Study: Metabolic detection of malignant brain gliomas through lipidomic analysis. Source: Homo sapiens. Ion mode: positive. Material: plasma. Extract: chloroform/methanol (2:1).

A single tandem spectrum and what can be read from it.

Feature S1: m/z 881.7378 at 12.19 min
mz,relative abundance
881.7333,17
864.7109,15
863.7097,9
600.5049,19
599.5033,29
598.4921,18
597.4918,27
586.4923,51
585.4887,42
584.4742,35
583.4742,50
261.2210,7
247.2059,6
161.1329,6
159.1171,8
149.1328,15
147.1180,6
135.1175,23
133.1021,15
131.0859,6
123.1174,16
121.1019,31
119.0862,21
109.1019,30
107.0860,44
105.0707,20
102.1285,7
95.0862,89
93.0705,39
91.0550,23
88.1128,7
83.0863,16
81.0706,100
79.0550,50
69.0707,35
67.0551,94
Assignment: Tentative composition C55H97N2O6+. This ion alone may not settle the call.
Annotated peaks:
  m/z 881.7333 C55H97N2O6+ (precursor)
  m/z 864.7109 C55H94NO6+ loss of NH3
  m/z 600.5049 C38H66NO4+
  m/z 597.4918 C39H65O4+
  m/z 261.2210 C18H29O+
  m/z 247.2059 C17H27O+
  m/z 161.1329 C12H17+
  m/z 159.1171 C12H15+
  m/z 149.1328 C11H17+
  m/z 147.1180 C11H15+
  m/z 135.1175 C10H15+
  m/z 133.1021 C10H13+
  m/z 131.0859 C10H11+
  m/z 123.1174 C9H15+
  m/z 121.1019 C9H13+
  m/z 119.0862 C9H11+
  m/z 109.1019 C8H13+
  m/z 107.0860 C8H11+
  m/z 105.0707 C8H9+
  m/z 102.1285 C6H16N+
  m/z 95.0862 C7H11+
  m/z 93.0705 C7H9+
  m/z 91.0550 C7H7+
  m/z 88.1128 C5H14N+
  m/z 83.0863 C6H11+
  m/z 81.0706 C6H9+
  m/z 79.0550 C6H7+
  m/z 69.0707 C5H9+
  m/z 67.0551 C5H7+
